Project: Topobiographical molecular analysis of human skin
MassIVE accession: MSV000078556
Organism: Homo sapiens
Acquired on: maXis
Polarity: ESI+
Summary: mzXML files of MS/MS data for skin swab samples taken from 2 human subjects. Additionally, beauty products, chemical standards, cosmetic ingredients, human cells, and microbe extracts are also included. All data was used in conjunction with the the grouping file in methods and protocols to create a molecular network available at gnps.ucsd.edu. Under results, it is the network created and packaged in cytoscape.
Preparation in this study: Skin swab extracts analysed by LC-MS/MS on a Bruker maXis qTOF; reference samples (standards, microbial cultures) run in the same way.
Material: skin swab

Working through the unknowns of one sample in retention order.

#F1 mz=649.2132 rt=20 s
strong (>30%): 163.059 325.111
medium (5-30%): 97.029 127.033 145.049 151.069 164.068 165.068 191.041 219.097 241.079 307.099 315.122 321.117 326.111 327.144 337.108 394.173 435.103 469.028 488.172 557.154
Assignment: Tentative composition C24H41O20+. Confidence 0.82.
Peaks: 557.154 C17H33O20+ (loss of C7H8) | 469.028 C11H17O20+ (loss of C13H24) | 327.144 C16H23O7+ | 325.111 C12H21O10+ | 321.117 C13H21O9+ | 315.122 C18H19O5+ | 307.099 C12H19O9+ | 165.068 C13H9+ | 163.059 C6H11O5+ | 145.049 C6H9O4+ | 97.029 C5H5O2+

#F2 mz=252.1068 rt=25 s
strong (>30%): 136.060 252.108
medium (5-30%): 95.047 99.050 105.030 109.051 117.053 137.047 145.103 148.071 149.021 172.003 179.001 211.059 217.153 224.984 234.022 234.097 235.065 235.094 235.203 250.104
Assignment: Tentative composition C10H14N5O3+. Confidence 0.68.
Peaks: 234.097 C10H12N5O2+ (loss of H2O) | 148.071 C4H10N3O3+ (loss of C6H4N2) | 136.060 C5H6N5+ (loss of C5H8O3) | 117.053 C5H9O3+ (loss of C5H5N5) | 109.051 C4H5N4+ (loss of C6H9NO3) | 105.030 C2H5N2O3+ (loss of C8H9N3)
Structure candidates for C10H13N5O3 [M+H]+, most likely first: cordycepin, Nc1ncnc2c1ncn2C1OC(CO)CC1O (26%) | not listed (74%)

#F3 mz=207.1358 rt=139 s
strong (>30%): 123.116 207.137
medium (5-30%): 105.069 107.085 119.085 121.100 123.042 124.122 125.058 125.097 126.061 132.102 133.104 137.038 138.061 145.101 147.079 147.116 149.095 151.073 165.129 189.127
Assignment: Tentative composition C13H19O2+. This scan alone may not settle the call. Confidence 0.63.
Peaks: 207.137 C13H19O2+ (precursor) | 189.127 C13H17O+ (loss of H2O) | 151.073 C9H11O2+ (loss of C4H8) | 149.095 C10H13O+ (loss of C3H6O) | 147.116 C11H15+ (loss of C2H4O2) | 147.079 C10H11O+ (loss of C3H8O) | 145.101 C11H13+ (loss of C2H6O2) | 125.097 C8H13O+ (loss of C5H6O) | 125.058 C7H9O2+ (loss of C6H10) | 123.116 C9H15+ (loss of C4H4O2) | 123.042 C7H7O2+ (loss of C6H12) | 121.100 C9H13+ (loss of C4H6O2) | 119.085 C9H11+ (loss of C4H8O2) | 107.085 C8H11+ (loss of C5H8O2) | 105.069 C8H9+ (loss of C5H10O2)

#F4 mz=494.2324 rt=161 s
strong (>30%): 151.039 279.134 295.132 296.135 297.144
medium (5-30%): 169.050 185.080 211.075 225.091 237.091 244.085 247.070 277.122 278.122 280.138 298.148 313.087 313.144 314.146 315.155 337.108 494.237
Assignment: Tentative composition C25H36NO9+. This scan alone may not settle the call. Confidence 0.72.
Peaks: 494.237 C25H36NO9+ (precursor) | 315.155 C19H23O4+ (loss of C6H13NO5) | 314.146 C11H24NO9+ (loss of C14H12) | 313.087 C14H17O8+ (loss of C11H19NO) | 297.144 C19H21O3+ (loss of C6H15NO6) | 280.138 C11H22NO7+ | 278.122 C11H20NO7+ | 237.091 C16H13O2+ | 225.091 C15H13O2+ | 211.075 C14H11O2+ | 185.080 C9H13O4+ | 169.050 C8H9O4+ | 151.039 C8H7O3+

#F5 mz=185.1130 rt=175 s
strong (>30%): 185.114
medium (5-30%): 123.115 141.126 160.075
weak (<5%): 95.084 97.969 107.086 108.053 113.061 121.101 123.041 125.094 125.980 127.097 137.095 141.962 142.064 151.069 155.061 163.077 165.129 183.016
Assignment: Tentative composition C8H18NaO3+. Another ion of the same compound would help confirm this.

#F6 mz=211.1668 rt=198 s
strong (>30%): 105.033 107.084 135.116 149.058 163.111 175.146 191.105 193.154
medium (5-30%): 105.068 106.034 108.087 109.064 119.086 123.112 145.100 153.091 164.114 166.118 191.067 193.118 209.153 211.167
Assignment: Tentative composition C13H23O2+. This scan alone may not settle the call.

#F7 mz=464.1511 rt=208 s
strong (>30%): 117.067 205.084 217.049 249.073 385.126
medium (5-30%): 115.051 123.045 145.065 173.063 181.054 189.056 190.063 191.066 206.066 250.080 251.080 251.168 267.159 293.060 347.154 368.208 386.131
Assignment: Tentative composition C22H26NO10+. Another ion of the same compound would help confirm this. Confidence 0.54.
Peaks: 385.126 C21H21O7+ (loss of CH5NO3) | 249.073 C13H13O5+ | 217.049 C12H9O4+ | 206.066 C7H12NO6+ | 205.084 C12H13O3+ | 190.063 C14H8N+ | 145.065 C10H9O+ | 123.045 C7H7O2+ | 117.067 C9H9+

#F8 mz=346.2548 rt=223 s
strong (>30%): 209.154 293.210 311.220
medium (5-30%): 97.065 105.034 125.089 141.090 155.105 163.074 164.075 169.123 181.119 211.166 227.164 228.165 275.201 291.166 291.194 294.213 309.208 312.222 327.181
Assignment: C18H36NO5+; most likely C18H32O5 as [M+NH4]+. No structure assigned. This scan alone may not settle the call. Confidence 0.74.
Peaks: 311.220 C18H31O4+ (loss of H2O + NH3) | 293.210 C18H29O3+ (loss of 2 H2O + NH3) | 275.201 C18H27O2+ (loss of H9NO3) | 227.164 C13H23O3+ (loss of C5H13NO2) | 211.166 C13H23O2+ (loss of C5H13NO3) | 181.119 C11H17O2+ (loss of C7H19NO3) | 169.123 C10H17O2+ (loss of C8H19NO3) | 163.074 C10H11O2+ (loss of C8H25NO3) | 155.105 C9H15O2+ (loss of C9H21NO3) | 141.090 C8H13O2+ | 105.034 C7H5O+ | 97.065 C6H9O+

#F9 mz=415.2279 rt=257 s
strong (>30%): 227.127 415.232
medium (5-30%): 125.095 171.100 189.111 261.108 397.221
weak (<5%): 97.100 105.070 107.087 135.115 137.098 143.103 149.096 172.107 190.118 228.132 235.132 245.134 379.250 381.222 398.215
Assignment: Tentative composition C21H35O8+. May be an in-source fragment. Confidence 0.83.
Peaks: 415.232 C21H35O8+ (precursor) | 397.221 C21H33O7+ (loss of H2O) | 235.132 C14H19O3+ (loss of C7H16O5) | 227.127 C12H19O4+ (loss of C9H16O4) | 189.111 C9H17O4+ | 171.100 C9H15O3+ | 149.096 C10H13O+ | 135.115 C10H15+ | 125.095 C8H13O+ | 105.070 C8H9+ | 97.100 C7H13+

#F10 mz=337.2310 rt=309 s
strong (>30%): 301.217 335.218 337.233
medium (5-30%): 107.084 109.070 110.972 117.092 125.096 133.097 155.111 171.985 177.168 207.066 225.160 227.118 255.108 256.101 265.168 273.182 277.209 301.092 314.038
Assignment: Tentative composition C18H34NaO4+. Another ion of the same compound would help confirm this.

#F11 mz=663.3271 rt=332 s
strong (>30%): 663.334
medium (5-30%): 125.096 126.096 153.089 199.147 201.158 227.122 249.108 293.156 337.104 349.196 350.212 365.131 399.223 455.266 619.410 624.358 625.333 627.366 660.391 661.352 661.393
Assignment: Tentative composition C33H52NaO12+. Another ion of the same compound would help confirm this. Confidence 0.71.
Peaks: 663.334 C33H52NaO12+ (precursor) | 455.266 C24H39O8+ | 399.223 C17H35O10+ | 293.156 C13H25O7+ | 227.122 C10H20NaO4+ | 199.147 C15H19+ | 125.096 C8H13O+

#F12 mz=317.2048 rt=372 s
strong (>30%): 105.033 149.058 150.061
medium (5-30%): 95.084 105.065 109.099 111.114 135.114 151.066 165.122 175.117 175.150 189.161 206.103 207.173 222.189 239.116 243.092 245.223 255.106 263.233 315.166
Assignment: Tentative composition C18H30NaO3+. Another ion of the same compound would help confirm this. Confidence 0.75.
Peaks: 207.173 C14H23O+ (loss of C4H7NaO2) | 105.033 C7H5O+

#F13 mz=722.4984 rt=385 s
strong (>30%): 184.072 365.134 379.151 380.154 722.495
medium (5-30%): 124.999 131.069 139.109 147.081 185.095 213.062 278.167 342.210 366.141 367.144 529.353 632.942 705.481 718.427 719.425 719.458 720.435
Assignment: Tentative composition C37H73NO10P+.

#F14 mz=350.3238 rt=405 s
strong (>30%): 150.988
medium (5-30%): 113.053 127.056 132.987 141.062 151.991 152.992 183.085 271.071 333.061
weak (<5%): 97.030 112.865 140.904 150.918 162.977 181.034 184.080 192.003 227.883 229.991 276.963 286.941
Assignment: The ion is C19H44NO4+. This scan alone may not settle the call. Some main peaks are unassigned, so the spectrum may be mixed.

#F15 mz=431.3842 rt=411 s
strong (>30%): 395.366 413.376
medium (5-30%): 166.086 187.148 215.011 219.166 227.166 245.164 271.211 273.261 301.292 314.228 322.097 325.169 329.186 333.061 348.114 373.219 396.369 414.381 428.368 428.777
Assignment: Tentative composition C29H51O2+. Another ion of the same compound would help confirm this. Confidence 0.63.
Peaks: 413.376 C29H49O+ (loss of H2O) | 395.366 C29H47+ (loss of 2 H2O) | 187.148 C14H19+
